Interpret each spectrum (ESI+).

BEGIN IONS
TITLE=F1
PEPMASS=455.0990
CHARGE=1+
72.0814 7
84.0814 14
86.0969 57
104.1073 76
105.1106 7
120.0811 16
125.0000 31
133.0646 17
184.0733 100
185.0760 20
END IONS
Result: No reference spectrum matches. Formula: undetermined. Small ions: 120.0811 C8H10N+, 104.1073 C5H14NO+, 86.0969 C5H12N+, 84.0814 C5H10N+, 72.0814 C4H10N+. Often a marker: 120.0811 (phenylalanine immonium), 104.1073 (choline); isomers are possible. RT = 3.8 min

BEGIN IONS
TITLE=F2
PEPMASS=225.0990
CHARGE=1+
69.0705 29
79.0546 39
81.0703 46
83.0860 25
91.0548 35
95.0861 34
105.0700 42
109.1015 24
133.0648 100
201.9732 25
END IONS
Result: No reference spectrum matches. Ranked ion formulas (unconfirmed): C9H13N4O3+ (84% of fragment height). Small ions: 109.1015 C8H13+, 105.0700 C8H9+, 95.0861 C7H11+, 91.0548 C7H7+, 83.0860 C6H11+, 81.0703 C6H9+, 79.0546 C6H7+, 69.0705 C5H9+. Often a marker: 91.0548 (benzyl or tropylium); isomers are possible. RT = 3.8 min

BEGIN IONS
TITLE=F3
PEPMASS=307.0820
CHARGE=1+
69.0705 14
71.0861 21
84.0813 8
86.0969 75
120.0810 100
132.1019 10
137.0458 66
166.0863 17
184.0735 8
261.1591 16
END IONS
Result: Best ion formula, uncertain: C16H11N4O3+. This spectrum alone may not be enough to confirm it. RT = 3.8 min

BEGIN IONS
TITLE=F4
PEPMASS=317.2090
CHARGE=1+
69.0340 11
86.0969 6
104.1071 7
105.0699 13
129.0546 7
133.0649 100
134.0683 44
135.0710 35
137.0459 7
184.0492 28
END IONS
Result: Best ion formula, uncertain: C20H29O3+. This spectrum alone may not be enough to confirm it. RT = 3.8 min.
Peak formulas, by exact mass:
- 69.0340: C4H5O+
- 105.0699: C8H9+
- 129.0546: C6H9O3+
- 133.0649: C9H9O+

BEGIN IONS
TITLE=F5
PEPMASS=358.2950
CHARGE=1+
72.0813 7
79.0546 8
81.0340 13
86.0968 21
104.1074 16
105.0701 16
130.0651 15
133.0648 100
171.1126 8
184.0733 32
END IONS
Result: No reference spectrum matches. Formula: undetermined. Small ions: 105.0701 C8H9+, 104.1074 C5H14NO+, 86.0968 C5H12N+, 79.0546 C6H7+, 72.0813 C4H10N+. Often a marker: 104.1074 (choline); isomers are possible. RT = 3.8 min

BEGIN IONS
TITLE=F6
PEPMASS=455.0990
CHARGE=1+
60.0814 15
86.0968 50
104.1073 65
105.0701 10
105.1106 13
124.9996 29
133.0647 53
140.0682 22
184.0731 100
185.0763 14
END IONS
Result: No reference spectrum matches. Formula: undetermined. Small ions: 105.0701 C8H9+, 104.1073 C5H14NO+, 86.0968 C5H12N+, 60.0814 C3H10N+. Often a marker: 104.1073 (choline); isomers are possible. RT = 3.8 min

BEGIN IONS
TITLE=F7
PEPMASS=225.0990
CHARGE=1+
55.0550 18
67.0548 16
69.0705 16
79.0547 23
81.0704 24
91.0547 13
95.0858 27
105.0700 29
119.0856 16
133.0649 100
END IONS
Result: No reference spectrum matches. Ranked ion formulas (unconfirmed): C9H13N4O3+ (81% of fragment height). Small ions: 105.0700 C8H9+, 95.0858 C7H11+, 91.0547 C7H7+, 81.0704 C6H9+, 79.0547 C6H7+, 69.0705 C5H9+, 67.0548 C5H7+, 55.0550 C4H7+. RT = 3.8 min

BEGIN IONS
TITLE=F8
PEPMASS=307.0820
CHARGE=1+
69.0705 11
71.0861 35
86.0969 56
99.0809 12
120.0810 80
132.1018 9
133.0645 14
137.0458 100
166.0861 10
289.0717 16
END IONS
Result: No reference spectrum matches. Formula: undetermined. Precursor loses H2O to 289.0717. Small ions: 120.0810 C8H10N+, 86.0969 C5H12N+, 71.0861 C5H11+, 69.0705 C5H9+. Often a marker: 120.0810 (phenylalanine immonium); isomers are possible. RT = 3.8 min

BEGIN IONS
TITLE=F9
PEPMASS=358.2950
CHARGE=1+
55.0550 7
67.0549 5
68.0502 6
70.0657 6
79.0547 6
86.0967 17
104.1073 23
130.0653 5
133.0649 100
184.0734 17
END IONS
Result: Best ion formula, uncertain: C20H40NO4+. This scan alone may not settle the call. RT = 3.8 min.
Peak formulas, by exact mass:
- 55.0550: C4H7+
- 67.0549: C5H7+
- 79.0547: C6H7+
- 133.0649: C9H9O+

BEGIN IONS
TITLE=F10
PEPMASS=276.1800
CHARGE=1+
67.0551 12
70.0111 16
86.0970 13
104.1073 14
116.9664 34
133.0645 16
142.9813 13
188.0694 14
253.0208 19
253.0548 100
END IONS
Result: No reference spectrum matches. Formula: undetermined. Small ions: 104.1073 C5H14NO+, 86.0970 C5H12N+, 67.0551 C5H7+. RT = 3.8 min

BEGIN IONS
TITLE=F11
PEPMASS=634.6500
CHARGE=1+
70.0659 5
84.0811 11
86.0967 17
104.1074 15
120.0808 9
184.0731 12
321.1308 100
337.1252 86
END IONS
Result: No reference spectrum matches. Formula: undetermined. Small ions: 104.1074 C5H14NO+, 86.0967 C5H12N+, 84.0811 C5H10N+. RT = 3.8 min

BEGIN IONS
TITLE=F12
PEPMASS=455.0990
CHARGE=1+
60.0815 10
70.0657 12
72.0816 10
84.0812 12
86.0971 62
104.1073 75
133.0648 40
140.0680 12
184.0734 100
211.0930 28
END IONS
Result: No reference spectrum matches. Formula: undetermined. Small ions: 104.1073 C5H14NO+, 86.0971 C5H12N+, 84.0812 C5H10N+, 72.0816 C4H10N+, 70.0657 C4H8N+, 60.0815 C3H10N+. Often a marker: 104.1073 (choline); isomers are possible. RT = 3.8 min

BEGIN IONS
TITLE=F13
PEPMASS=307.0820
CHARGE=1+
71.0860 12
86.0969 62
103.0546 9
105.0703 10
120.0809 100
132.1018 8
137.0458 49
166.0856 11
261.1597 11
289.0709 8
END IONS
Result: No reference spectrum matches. Ranked ion formulas (unconfirmed): C12H17N2NaO4P+ (92% of fragment height). Small ions: 120.0809 C8H10N+, 105.0703 C8H9+, 103.0546 C8H7+, 86.0969 C5H12N+, 71.0860 C5H11+. Often a marker: 120.0809 (phenylalanine immonium); isomers are possible. RT = 3.8 min

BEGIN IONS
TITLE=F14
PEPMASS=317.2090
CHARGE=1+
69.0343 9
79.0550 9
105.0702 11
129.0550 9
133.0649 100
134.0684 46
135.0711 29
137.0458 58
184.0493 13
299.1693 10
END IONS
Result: Best ion formula, uncertain: C20H29O3+. This spectrum alone may not be enough to confirm it. Some main peaks are unassigned, so the spectrum may be mixed. RT = 3.8 min

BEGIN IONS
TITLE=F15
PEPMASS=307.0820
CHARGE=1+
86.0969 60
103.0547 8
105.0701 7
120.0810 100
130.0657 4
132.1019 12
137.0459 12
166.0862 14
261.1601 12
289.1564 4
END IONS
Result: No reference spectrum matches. Formula: undetermined. Small ions: 120.0810 C8H10N+, 105.0701 C8H9+, 103.0547 C8H7+, 86.0969 C5H12N+. Often a marker: 120.0810 (phenylalanine immonium); isomers are possible. RT = 3.8 min

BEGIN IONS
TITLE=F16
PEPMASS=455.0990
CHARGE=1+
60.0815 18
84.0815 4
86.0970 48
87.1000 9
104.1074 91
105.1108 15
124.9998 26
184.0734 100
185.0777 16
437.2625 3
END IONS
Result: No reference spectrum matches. Formula: undetermined. Small ions: 104.1074 C5H14NO+, 86.0970 C5H12N+, 60.0815 C3H10N+. Often a marker: 104.1074 (choline); isomers are possible. RT = 3.8 min

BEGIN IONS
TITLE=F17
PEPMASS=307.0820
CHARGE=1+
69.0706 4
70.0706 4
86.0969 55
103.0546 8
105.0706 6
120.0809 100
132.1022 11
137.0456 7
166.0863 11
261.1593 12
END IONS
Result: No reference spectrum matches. Formula: undetermined. Small ions: 120.0809 C8H10N+, 105.0706 C8H9+, 103.0546 C8H7+, 86.0969 C5H12N+. Often a marker: 120.0809 (phenylalanine immonium); isomers are possible. RT = 3.8 min

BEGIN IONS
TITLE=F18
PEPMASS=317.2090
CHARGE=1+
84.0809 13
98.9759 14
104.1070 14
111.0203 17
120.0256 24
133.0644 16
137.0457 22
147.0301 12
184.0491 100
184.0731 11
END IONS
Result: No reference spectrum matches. Formula: undetermined. Small ions: 104.1070 C5H14NO+, 84.0809 C5H10N+. RT = 3.9 min

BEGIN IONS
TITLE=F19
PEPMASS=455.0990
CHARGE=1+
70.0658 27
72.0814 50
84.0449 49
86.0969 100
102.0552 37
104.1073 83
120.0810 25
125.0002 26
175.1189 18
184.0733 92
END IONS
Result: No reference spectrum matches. Formula: undetermined. Small ions: 120.0810 C8H10N+, 104.1073 C5H14NO+, 102.0552 C4H8NO2+, 86.0969 C5H12N+, 84.0449 C4H6NO+, 72.0814 C4H10N+, 70.0658 C4H8N+. Often a marker: 120.0810 (phenylalanine immonium), 104.1073 (choline), 84.0449 (glutamate or glutamine fragment); isomers are possible. RT = 3.9 min

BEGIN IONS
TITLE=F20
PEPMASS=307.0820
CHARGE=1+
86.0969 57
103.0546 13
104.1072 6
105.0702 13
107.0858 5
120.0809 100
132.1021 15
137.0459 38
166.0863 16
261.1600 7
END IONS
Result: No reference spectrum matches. Formula: undetermined. Small ions: 120.0809 C8H10N+, 107.0858 C8H11+, 105.0702 C8H9+, 104.1072 C5H14NO+, 103.0546 C8H7+, 86.0969 C5H12N+. Often a marker: 120.0809 (phenylalanine immonium); isomers are possible. RT = 3.9 min

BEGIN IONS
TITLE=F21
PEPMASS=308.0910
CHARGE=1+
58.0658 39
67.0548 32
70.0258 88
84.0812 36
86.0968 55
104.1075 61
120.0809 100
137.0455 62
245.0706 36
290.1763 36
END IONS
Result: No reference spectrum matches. Formula: undetermined. Small ions: 120.0809 C8H10N+, 104.1075 C5H14NO+, 86.0968 C5H12N+, 84.0812 C5H10N+, 67.0548 C5H7+, 58.0658 C3H8N+. Often a marker: 120.0809 (phenylalanine immonium), 104.1075 (choline), 86.0968 (leucine or isoleucine immonium); isomers are possible. RT = 3.9 min

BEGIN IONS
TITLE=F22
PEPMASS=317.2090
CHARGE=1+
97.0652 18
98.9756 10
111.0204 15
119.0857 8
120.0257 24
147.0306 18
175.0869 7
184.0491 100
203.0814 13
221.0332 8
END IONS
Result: Best ion formula, uncertain: C20H29O3+. This spectrum alone may not be enough to confirm it. Some main peaks are unassigned, so the spectrum may be mixed. RT = 3.9 min

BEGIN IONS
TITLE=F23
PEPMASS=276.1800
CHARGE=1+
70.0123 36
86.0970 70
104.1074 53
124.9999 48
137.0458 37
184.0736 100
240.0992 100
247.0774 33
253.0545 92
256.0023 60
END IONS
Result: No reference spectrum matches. Formula: undetermined. Small ions: 104.1074 C5H14NO+, 86.0970 C5H12N+. Often a marker: 104.1074 (choline); isomers are possible. RT = 3.9 min

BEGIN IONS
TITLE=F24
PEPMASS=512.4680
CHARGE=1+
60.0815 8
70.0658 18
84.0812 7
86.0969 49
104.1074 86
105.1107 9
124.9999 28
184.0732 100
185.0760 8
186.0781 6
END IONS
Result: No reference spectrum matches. Formula: undetermined. Small ions: 104.1074 C5H14NO+, 86.0969 C5H12N+, 84.0812 C5H10N+, 70.0658 C4H8N+, 60.0815 C3H10N+. Often a marker: 104.1074 (choline), 70.0658 (proline immonium); isomers are possible. RT = 3.9 min

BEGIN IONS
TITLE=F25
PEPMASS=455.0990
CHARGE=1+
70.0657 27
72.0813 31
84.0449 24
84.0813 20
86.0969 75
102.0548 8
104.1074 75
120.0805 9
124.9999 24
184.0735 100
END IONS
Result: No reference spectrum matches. Formula: undetermined. Small ions: 104.1074 C5H14NO+, 102.0548 C4H8NO2+, 86.0969 C5H12N+, 84.0813 C5H10N+, 84.0449 C4H6NO+, 72.0813 C4H10N+, 70.0657 C4H8N+. Often a marker: 104.1074 (choline), 84.0813 (lysine or pipecolate immonium), 84.0449 (glutamate or glutamine fragment); isomers are possible. RT = 3.9 min

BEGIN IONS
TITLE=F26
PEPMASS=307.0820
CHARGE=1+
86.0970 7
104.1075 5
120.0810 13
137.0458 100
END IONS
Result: Best ion formula, uncertain: C16H11N4O3+. This spectrum alone may not be enough to confirm it. RT = 3.9 min.
Peak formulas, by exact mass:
- 137.0458: C5H5N4O+

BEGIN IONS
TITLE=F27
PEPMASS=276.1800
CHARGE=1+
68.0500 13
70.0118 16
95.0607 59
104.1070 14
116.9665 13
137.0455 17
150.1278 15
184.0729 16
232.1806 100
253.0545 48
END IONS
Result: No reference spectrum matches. Formula: undetermined. Small ions: 104.1070 C5H14NO+, 95.0607 C5H7N2+, 68.0500 C4H6N+. RT = 3.9 min

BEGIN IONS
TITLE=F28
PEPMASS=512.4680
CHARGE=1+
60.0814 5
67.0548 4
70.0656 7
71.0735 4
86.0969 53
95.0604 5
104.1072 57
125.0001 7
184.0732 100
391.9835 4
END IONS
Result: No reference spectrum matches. Formula: undetermined. Small ions: 104.1072 C5H14NO+, 86.0969 C5H12N+, 70.0656 C4H8N+, 60.0814 C3H10N+. Often a marker: 104.1072 (choline); isomers are possible. RT = 3.9 min

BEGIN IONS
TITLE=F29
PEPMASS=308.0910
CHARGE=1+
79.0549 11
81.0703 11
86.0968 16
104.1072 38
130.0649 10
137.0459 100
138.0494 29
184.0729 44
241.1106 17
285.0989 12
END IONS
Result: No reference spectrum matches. Ranked ion formulas (unconfirmed): C10H18N3O6S+ (87% of fragment height). Small ions: 104.1072 C5H14NO+, 86.0968 C5H12N+, 81.0703 C6H9+, 79.0549 C6H7+. Often a marker: 104.1072 (choline); isomers are possible. RT = 3.9 min

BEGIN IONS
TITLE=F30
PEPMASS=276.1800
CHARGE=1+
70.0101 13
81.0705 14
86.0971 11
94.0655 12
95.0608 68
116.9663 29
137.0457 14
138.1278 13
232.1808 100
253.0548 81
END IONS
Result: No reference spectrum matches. Formula: undetermined. Small ions: 138.1278 C9H16N+, 95.0608 C5H7N2+, 94.0655 C6H8N+, 86.0971 C5H12N+, 81.0705 C6H9+. RT = 3.9 min

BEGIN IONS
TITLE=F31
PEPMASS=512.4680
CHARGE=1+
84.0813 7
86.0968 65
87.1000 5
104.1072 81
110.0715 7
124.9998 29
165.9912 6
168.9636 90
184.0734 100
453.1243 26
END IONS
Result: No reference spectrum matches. Formula: undetermined. Small ions: 104.1072 C5H14NO+, 86.0968 C5H12N+, 84.0813 C5H10N+. Often a marker: 104.1072 (choline); isomers are possible. RT = 3.9 min

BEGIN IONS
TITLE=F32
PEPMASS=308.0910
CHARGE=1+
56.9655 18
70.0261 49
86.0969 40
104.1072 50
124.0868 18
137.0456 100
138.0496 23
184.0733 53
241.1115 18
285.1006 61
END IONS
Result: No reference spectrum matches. Formula: undetermined. Small ions: 104.1072 C5H14NO+, 86.0969 C5H12N+. Often a marker: 104.1072 (choline); isomers are possible. RT = 3.9 min

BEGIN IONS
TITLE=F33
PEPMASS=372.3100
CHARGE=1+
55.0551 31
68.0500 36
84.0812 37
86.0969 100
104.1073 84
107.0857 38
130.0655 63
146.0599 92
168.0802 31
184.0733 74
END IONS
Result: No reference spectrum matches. Ranked ion formulas (unconfirmed): C21H42NO4+ (84% of fragment height). Under C21H42NO4+: assigned ions: 130.0655 C9H8N+, 107.0857 C8H11+, 104.1073 C5H14NO+, 86.0969 C5H12N+, 84.0812 C5H10N+, 68.0500 C4H6N+, 55.0551 C4H7+. RT = 3.9 min

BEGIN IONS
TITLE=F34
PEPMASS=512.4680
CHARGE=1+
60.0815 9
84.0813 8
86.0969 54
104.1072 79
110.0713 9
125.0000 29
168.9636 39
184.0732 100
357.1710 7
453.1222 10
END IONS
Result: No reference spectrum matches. Formula: undetermined. Small ions: 104.1072 C5H14NO+, 86.0969 C5H12N+, 84.0813 C5H10N+, 60.0815 C3H10N+. Often a marker: 104.1072 (choline); isomers are possible. RT = 3.9 min

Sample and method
Sample origin: Papio
MS platform: Q Exactive
Preparation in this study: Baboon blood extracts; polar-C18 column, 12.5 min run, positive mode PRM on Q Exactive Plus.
Material: blood
Method: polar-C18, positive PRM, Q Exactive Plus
Data set: Massive UTEP BB Pos PRM 04192019
